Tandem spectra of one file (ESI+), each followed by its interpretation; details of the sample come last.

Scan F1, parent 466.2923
55.0539;44 = C4H7+
57.0330;55 = C3H5O+
67.0533;37 = C5H7+
69.0707;100 = C5H9+
81.0690;47 = C6H9+
83.0840;30
86.0961;43 = C5H12N+
95.0847;61 = C7H11+
108.0514;37
191.8729;38
Likely formula C22H44NO7P ([M+H]+, ion C22H45NO7P+). Class: Glycerophospholipids. This scan alone may not settle the call. RT = 1.8 min

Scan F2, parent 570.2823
67.0531;37
86.0973;32 = C5H12N+
87.0430;28
91.0546;100 = C7H7+
94.0722;32
98.9826;42
117.0700;27 = C9H9+
119.0843;26
184.0724;26
212.1055;27 = C7H19NO4P+
Likely formula C28H44NO9P ([M+H]+, ion C28H45NO9P+). This scan alone may not settle the call. RT = 1.8 min

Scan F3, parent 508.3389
55.0529;24
60.0804;31 = C3H10N+
71.0724;34
86.0965;83 = C5H12N+
109.0998;26
119.0482;23 = C8H7O+
124.9361;19
124.9999;100 = C2H6O4P+
143.0829;19
184.0740;26
A weak lead: LPC 17:1, C25H50NO7P, [M+H]+. RT = 1.8 min

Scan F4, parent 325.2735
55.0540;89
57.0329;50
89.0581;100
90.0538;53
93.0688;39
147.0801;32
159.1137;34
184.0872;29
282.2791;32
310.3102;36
The ion is C20H37O3+. This scan alone may not settle the call. Some main peaks are unassigned, so the spectrum may be mixed. RT = 1.8 min

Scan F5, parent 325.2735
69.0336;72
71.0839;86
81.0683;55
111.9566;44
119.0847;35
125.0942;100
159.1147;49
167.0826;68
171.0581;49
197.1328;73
The ion is C20H37O3+. This scan alone may not settle the call. Some main peaks are unassigned, so the spectrum may be mixed. RT = 1.8 min

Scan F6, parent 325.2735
53.0396;59
55.0548;100 = C4H7+
56.0574;28
79.0539;23 = C6H7+
81.0699;61 = C6H9+
91.0540;9 = C7H7+
95.0842;39
115.0520;14
143.0707;51 = C7H11O3+
263.8042;40
Ion formula probably C20H37O3+. May be an in-source fragment. RT = 1.8 min

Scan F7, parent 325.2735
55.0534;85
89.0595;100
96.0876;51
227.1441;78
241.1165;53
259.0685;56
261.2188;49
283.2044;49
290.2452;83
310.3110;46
Ion formula probably C20H37O3+. Some main peaks are unassigned, so the spectrum may be mixed. RT = 1.8 min

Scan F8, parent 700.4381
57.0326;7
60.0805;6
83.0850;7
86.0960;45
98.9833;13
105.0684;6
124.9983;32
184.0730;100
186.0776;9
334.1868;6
Fragments with one fitting formula: 86.0960 C5H12N+, 83.0850 C6H11+, 60.0805 C3H10N+, 57.0326 C3H5O+. No confident formula. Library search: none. RT = 1.8 min

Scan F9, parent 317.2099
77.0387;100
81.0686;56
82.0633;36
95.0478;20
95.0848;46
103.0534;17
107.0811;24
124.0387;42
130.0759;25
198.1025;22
Ion formula probably C20H29O3+. RT = 1.9 min

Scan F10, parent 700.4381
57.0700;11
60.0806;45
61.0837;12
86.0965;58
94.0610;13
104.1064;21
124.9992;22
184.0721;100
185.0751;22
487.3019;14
Fragments with one fitting formula: 104.1064 C5H14NO+, 86.0965 C5H12N+, 60.0806 C3H10N+, 57.0700 C4H9+. Possible markers: 104.1064 (choline). No confident formula. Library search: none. RT = 1.9 min

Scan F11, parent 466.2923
57.0334;22 = C3H5O+
62.0593;17 = C2H8NO+
81.0691;12 = C6H9+
103.0398;19 = C4H7O3+
127.0326;14
153.0502;13
173.0216;18 = C3H10O6P+
184.0727;100
325.2726;40 = C20H37O3+
326.2769;22
Ion formula probably C22H45NO7P+. Class: Glycerophospholipids. RT = 1.9 min

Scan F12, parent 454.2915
55.0535;100 = C4H7+
57.0333;84 = C3H5O+
57.0704;96 = C4H9+
69.0690;86 = C5H9+
71.0856;93 = C5H11+
81.0695;69 = C6H9+
85.1009;99 = C6H13+
95.0848;55 = C7H11+
184.0730;55
271.1297;54 = C10H24O6P+
Ion formula probably C21H45NO7P+. This scan alone may not settle the call. RT = 1.9 min

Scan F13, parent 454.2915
55.0537;22 = C4H7+
57.0330;48 = C3H5O+
57.0699;97 = C4H9+
67.0530;21
68.0579;40
80.9728;41 = H2O3P+
86.0966;100 = C5H12N+
98.9828;22
104.1061;31 = C5H14NO+
271.0718;26
A weak lead: LPC 13:0, C21H44NO7P, [M+H]+. RT = 1.9 min

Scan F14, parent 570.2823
81.0695;28 = C6H9+
88.0391;31 = C3H6NO2+
106.0494;55 = C3H8NO3+
133.0853;47 = C6H13O3+
177.1126;26 = C8H17O4+
184.0726;100
227.1775;26
294.2267;35 = C14H32NO5+
385.2740;94 = C25H37O3+
386.2740;49
A weak lead: LPS 22:6, C28H44NO9P, [M+H]+. RT = 2.0 min

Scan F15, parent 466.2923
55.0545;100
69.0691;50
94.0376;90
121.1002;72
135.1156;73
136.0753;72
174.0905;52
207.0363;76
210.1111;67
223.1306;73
The ion is C22H45NO7P+. This scan alone may not settle the call. RT = 2.0 min

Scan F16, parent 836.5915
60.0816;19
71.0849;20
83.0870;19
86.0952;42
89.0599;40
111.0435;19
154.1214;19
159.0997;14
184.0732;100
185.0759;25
Fragments with one fitting formula: 89.0599 C4H9O2+, 71.0849 C5H11+, 60.0816 C3H10N+. Possible markers: 89.0599 (polyethylene glycol unit). No confident formula. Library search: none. RT = 2.0 min

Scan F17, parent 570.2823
71.0848;20 = C5H11+
86.0949;27
88.0403;24
94.0733;18
98.9836;30 = H4O4P+
124.9991;29 = C2H6O4P+
155.0088;13
171.1147;13
184.0727;100
223.1470;13 = C17H19+
A weak lead: LPS 22:6, C28H44NO9P, [M+H]+. This scan alone may not settle the call. RT = 2.0 min

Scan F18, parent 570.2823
55.0538;40 = C4H7+
67.0534;30 = C5H7+
71.0715;29
77.0374;29
86.0964;92 = C5H12N+
88.0391;49 = C3H6NO2+
93.0684;33
98.9834;100 = H4O4P+
125.0004;29 = C2H6O4P+
184.0731;75
A weak lead: LPS 22:6, C28H44NO9P, [M+H]+. This scan alone may not settle the call. RT = 2.0 min

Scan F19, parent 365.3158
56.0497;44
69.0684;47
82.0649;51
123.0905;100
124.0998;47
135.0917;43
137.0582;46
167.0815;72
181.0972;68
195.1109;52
Fragments with one fitting formula: 167.0815 C8H11N2O2+, 135.0917 C8H11N2+, 82.0649 C5H8N+, 56.0497 C3H6N+. No confident formula. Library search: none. RT = 2.0 min

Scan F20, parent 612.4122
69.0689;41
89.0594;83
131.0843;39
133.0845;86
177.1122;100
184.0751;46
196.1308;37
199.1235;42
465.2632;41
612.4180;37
Fragments with one fitting formula: 89.0594 C4H9O2+. Possible markers: 89.0594 (polyethylene glycol unit). No confident formula. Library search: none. RT = 2.0 min

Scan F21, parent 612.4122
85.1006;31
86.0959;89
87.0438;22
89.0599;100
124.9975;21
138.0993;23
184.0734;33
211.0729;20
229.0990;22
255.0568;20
Fragments with one fitting formula: 89.0599 C4H9O2+, 87.0438 C4H7O2+, 86.0959 C5H12N+, 85.1006 C6H13+. Possible markers: 89.0599 (polyethylene glycol unit). No confident formula. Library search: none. RT = 2.0 min

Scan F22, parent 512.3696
60.0806;48 = C3H10N+
71.0723;15
86.0966;88 = C5H12N+
98.9831;12 = H4O4P+
104.1062;100 = C5H14NO+
124.9996;75 = C2H6O4P+
135.0800;12 = C9H11O+
162.0761;10 = C6H12NO4+
184.0744;18
353.0929;12
Likely formula C25H54NO7P ([M+H]+, ion C25H55NO7P+). Class: Glycerophospholipids. RT = 2.0 min.
Possible structures for C25H54NO7P [M+H]+ (probability): 1-O-(2-methoxyhexadecyl)-glycerol-3-phosphocholine, CCCCCCCCCCCCCCC(COCC(O)COP(=O)([O-])OCC[N+](C)(C)C)OC 0.22 | CCCCCCCCCCCCCCCC(C)(O)OCC(O)COP(=O)([O-])OCC[N+](C)(C)C 0.04 | something else 0.74

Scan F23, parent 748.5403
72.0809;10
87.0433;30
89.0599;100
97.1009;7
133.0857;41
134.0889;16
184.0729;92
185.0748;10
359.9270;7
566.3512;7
Fragments with one fitting formula: 97.1009 C7H13+, 89.0599 C4H9O2+, 87.0433 C4H7O2+, 72.0809 C4H10N+. Possible markers: 89.0599 (polyethylene glycol unit). No confident formula. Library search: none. RT = 2.0 min

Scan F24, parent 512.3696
57.0690;10 = C4H9+
60.0806;48 = C3H10N+
77.0373;11
83.0840;14
86.0968;100 = C5H12N+
96.0453;10
104.1069;98 = C5H14NO+
124.9997;54 = C2H6O4P+
135.0800;11 = C9H11O+
184.0720;11
Likely formula C25H54NO7P ([M+H]+, ion C25H55NO7P+). RT = 2.1 min.
Possible structures for C25H54NO7P [M+H]+ (probability): 1-O-(2-methoxyhexadecyl)-glycerol-3-phosphocholine, CCCCCCCCCCCCCCC(COCC(O)COP(=O)([O-])OCC[N+](C)(C)C)OC 0.22 | CCCCCCCCCCCCCCCC(C)(O)OCC(O)COP(=O)([O-])OCC[N+](C)(C)C 0.04 | something else 0.74

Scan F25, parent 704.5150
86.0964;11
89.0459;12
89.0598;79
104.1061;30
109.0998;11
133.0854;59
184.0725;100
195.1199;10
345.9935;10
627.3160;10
Fragments with one fitting formula: 104.1061 C5H14NO+, 89.0598 C4H9O2+, 86.0964 C5H12N+. Possible markers: 104.1061 (choline), 89.0598 (polyethylene glycol unit). No confident formula. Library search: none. RT = 2.1 min

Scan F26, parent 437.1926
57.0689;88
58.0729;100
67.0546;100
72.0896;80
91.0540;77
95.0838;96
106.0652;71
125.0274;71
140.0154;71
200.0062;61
Fragments with one fitting formula: 106.0652 C7H8N+, 91.0540 C7H7+, 67.0546 C5H7+. Possible markers: 91.0540 (benzyl or tropylium). No confident formula. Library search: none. RT = 2.2 min

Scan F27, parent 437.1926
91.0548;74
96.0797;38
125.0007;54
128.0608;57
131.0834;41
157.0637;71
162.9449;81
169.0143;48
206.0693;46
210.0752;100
Ion formula probably C24H30NaO6+. This scan alone may not settle the call. RT = 2.2 min

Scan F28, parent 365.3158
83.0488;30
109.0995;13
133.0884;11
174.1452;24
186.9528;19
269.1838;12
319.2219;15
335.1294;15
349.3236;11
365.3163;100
Ion formula probably C22H41N2O2+. This scan alone may not settle the call. RT = 2.2 min

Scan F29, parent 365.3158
55.0547;77 = C4H7+
58.0408;35
105.0687;15
131.0832;13
154.0735;34 = C7H10N2O2+•
206.1057;34
229.1916;15 = C12H25N2O2+
290.1747;18
347.2540;13
365.3137;100 = precursor
Ion formula probably C22H41N2O2+. This scan alone may not settle the call. RT = 2.2 min

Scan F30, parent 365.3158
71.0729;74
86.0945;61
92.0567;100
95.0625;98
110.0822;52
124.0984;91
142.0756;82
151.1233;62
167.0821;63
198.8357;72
Ion formula probably C22H41N2O2+. This scan alone may not settle the call. RT = 2.2 min

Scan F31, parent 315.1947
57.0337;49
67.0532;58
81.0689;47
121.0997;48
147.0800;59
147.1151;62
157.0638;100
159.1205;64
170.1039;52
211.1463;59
The ion is C20H27O3+. RT = 2.3 min

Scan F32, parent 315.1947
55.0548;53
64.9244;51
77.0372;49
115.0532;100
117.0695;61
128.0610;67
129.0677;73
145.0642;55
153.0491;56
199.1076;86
The ion is C20H27O3+. This scan alone may not settle the call. RT = 2.3 min

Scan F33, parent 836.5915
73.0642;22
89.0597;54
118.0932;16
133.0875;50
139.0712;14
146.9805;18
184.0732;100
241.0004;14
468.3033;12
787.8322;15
Fragments with one fitting formula: 89.0597 C4H9O2+. Possible markers: 89.0597 (polyethylene glycol unit). No confident formula. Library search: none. RT = 2.3 min

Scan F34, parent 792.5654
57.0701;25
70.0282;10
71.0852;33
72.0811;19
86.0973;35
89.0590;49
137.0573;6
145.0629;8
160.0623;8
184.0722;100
Fragments with one fitting formula: 89.0590 C4H9O2+, 86.0973 C5H12N+, 72.0811 C4H10N+, 71.0852 C5H11+, 70.0282 C3H4NO+, 57.0701 C4H9+. Possible markers: 89.0590 (polyethylene glycol unit). No confident formula. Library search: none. RT = 2.3 min

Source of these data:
Organism or sample type: Tunicata
Instrument: 6545 Q-TOF LC/MS
Preparation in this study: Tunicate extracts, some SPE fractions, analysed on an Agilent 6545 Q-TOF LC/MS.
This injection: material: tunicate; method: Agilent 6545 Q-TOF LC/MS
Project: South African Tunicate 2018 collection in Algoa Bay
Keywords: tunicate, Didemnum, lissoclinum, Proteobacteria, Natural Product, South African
